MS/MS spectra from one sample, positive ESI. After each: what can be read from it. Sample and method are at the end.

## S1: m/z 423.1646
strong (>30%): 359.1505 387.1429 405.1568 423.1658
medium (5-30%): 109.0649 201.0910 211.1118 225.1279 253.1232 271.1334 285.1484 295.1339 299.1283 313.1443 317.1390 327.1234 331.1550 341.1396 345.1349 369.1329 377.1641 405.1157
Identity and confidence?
Likely formula C21H26O9 ([M+H]+, ion C21H27O9+). Class: Prenol lipids. Estimated probability 0.93. tR 292 s.
Peak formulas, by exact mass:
- 109.0649 C7H9O+
- 201.0910 C13H13O2+
- 211.1118 C15H15O+
- 225.1279 C16H17O+
- 253.1232 C17H17O2+
- 271.1334 C17H19O3+
- 285.1484 C18H21O3+
- 295.1339 C19H19O3+
- 299.1283 C18H19O4+
- 313.1443 C19H21O4+
- 317.1390 C18H21O5+
- 327.1234 C19H19O5+ (loss of C2H8O4)
- 331.1550 C19H23O5+ (loss of C2H4O4)
- 341.1396 C20H21O5+ (loss of CH6O4)
- 369.1329 C21H21O6+ (loss of 3 H2O)
- 387.1429 C21H23O7+ (loss of 2 H2O)
- 423.1658 precursor

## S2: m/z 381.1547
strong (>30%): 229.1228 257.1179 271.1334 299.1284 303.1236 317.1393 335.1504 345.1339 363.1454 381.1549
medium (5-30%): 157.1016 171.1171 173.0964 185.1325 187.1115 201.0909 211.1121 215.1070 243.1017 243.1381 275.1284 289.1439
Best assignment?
Likely formula C19H24O8 ([M+H]+, ion C19H25O8+). Estimated probability 0.95. tR 293 s.
Peak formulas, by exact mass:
- 157.1016 C12H13+
- 171.1171 C13H15+
- 173.0964 C12H13O+
- 185.1325 C14H17+
- 187.1115 C13H15O+
- 201.0909 C13H13O2+
- 211.1121 C15H15O+
- 215.1070 C14H15O2+
- 229.1228 C15H17O2+
- 243.1017 C15H15O3+
- 243.1381 C16H19O2+
- 257.1179 C16H17O3+
- 271.1334 C17H19O3+
- 275.1284 C16H19O4+
- 289.1439 C17H21O4+ (loss of C2H4O4)
- 299.1284 C18H19O4+ (loss of CH6O4)
- 303.1236 C17H19O5+ (loss of C2H6O3)
- 317.1393 C18H21O5+ (loss of CH2O2 + H2O)
- 345.1339 C19H21O6+ (loss of 2 H2O)
- 381.1549 precursor

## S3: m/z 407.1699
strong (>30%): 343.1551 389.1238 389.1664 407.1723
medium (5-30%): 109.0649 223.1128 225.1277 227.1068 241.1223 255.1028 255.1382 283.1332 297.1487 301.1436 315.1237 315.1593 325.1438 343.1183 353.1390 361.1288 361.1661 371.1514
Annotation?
Likely formula C21H26O8 ([M+H]+, ion C21H27O8+). Estimated probability 0.74. tR 293 s.
Peak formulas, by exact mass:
- 109.0649 C7H9O+
- 223.1128 C16H15O+
- 225.1277 C16H17O+
- 227.1068 C15H15O2+
- 241.1223 C16H17O2+
- 255.1382 C17H19O2+
- 283.1332 C18H19O3+
- 297.1487 C19H21O3+
- 301.1436 C18H21O4+
- 315.1237 C18H19O5+ (loss of C3H8O3)
- 315.1593 C19H23O4+ (loss of C2H4O4)
- 325.1438 C20H21O4+ (loss of CH6O4)
- 343.1183 C19H19O6+ (loss of C2H8O2)
- 343.1551 C20H23O5+ (loss of CH2O2 + H2O)
- 353.1390 C21H21O5+ (loss of 3 H2O)
- 361.1288 C19H21O7+ (loss of C2H6O)
- 407.1723 precursor

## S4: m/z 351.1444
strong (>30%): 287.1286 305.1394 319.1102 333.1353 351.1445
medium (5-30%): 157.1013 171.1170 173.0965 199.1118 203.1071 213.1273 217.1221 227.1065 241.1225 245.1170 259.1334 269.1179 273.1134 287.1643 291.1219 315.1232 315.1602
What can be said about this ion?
Likely formula C18H22O7 ([M+H]+, ion C18H23O7+). Estimated probability 0.88. tR 294 s.
Peak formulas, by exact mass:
- 157.1013 C12H13+
- 171.1170 C13H15+
- 173.0965 C12H13O+
- 199.1118 C14H15O+
- 203.1071 C13H15O2+
- 213.1273 C15H17O+
- 217.1221 C14H17O2+
- 227.1065 C15H15O2+
- 241.1225 C16H17O2+
- 245.1170 C15H17O3+
- 259.1334 C16H19O3+ (loss of C2H4O4)
- 269.1179 C17H17O3+ (loss of CH6O4)
- 287.1286 C17H19O4+ (loss of CH2O2 + H2O)
- 305.1394 C17H21O5+ (loss of CH2O2)
- 315.1232 C18H19O5+ (loss of 2 H2O)
- 351.1445 precursor

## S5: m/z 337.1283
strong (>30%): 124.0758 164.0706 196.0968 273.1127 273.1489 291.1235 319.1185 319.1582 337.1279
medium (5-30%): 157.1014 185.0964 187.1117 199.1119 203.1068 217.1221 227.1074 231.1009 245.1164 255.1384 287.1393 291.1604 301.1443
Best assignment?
Best ion formula, uncertain: C17H21O7+. Estimated probability 0.77. tR 296 s.
Peak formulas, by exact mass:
- 157.1014 C12H13+
- 185.0964 C13H13O+
- 187.1117 C13H15O+
- 199.1119 C14H15O+
- 203.1068 C13H15O2+
- 217.1221 C14H17O2+
- 227.1074 C15H15O2+
- 231.1009 C14H15O3+
- 273.1127 C16H17O4+ (loss of CH2O2 + H2O)
- 291.1235 C16H19O5+ (loss of CH2O2)
- 319.1185 C17H19O6+ (loss of H2O)
- 337.1279 precursor

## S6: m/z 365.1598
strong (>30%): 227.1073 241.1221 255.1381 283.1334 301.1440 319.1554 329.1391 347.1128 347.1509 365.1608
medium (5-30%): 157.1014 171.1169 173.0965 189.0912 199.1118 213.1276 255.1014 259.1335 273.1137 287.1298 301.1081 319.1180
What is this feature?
Likely formula C19H24O7 ([M+H]+, ion C19H25O7+). Estimated probability 0.90. tR 296 s.
Peak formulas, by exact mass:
- 157.1014 C12H13+
- 171.1169 C13H15+
- 173.0965 C12H13O+
- 189.0912 C12H13O2+
- 199.1118 C14H15O+
- 213.1276 C15H17O+
- 227.1073 C15H15O2+
- 241.1221 C16H17O2+
- 255.1014 C16H15O3+
- 255.1381 C17H19O2+
- 259.1335 C16H19O3+
- 283.1334 C18H19O3+ (loss of CH6O4)
- 301.1081 C17H17O5+ (loss of C2H8O2)
- 301.1440 C18H21O4+ (loss of CH2O2 + H2O)
- 319.1180 C17H19O6+ (loss of C2H6O)
- 329.1391 C19H21O5+ (loss of 2 H2O)
- 365.1608 precursor

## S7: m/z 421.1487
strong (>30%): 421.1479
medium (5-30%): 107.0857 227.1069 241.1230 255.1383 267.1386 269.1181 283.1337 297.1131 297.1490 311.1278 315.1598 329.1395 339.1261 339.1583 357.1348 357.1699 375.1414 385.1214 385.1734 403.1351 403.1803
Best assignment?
The ion is C21H25O9+. Estimated probability 0.92. tR 297 s.
Peak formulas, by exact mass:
- 107.0857 C8H11+
- 227.1069 C15H15O2+
- 241.1230 C16H17O2+
- 255.1383 C17H19O2+
- 267.1386 C18H19O2+
- 269.1181 C17H17O3+
- 283.1337 C18H19O3+
- 297.1131 C18H17O4+
- 297.1490 C19H21O3+
- 311.1278 C19H19O4+
- 315.1598 C19H23O4+
- 329.1395 C19H21O5+ (loss of C2H4O4)
- 421.1479 precursor

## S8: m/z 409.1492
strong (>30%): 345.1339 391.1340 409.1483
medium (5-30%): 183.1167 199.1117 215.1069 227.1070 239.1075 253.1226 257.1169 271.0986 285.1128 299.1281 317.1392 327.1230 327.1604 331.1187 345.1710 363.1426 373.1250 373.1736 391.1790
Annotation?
The ion is C20H25O9+. Estimated probability 1.00. tR 297 s.
Peak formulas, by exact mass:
- 183.1167 C14H15+
- 199.1117 C14H15O+
- 215.1069 C14H15O2+
- 227.1070 C15H15O2+
- 239.1075 C16H15O2+
- 253.1226 C17H17O2+
- 257.1169 C16H17O3+
- 285.1128 C17H17O4+
- 299.1281 C18H19O4+
- 317.1392 C18H21O5+ (loss of C2H4O4)
- 327.1230 C19H19O5+ (loss of CH6O4)
- 331.1187 C18H19O6+ (loss of C2H6O3)
- 345.1339 C19H21O6+ (loss of CH2O2 + H2O)
- 409.1483 precursor

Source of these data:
Source given for the study: environmental samples
MS platform: Q Exactive
Method: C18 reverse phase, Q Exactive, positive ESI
Extract: solid phase extraction (PPL), methanol
Material: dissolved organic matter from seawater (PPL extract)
Title: Lab ETNP 2017 and 2018
MassIVE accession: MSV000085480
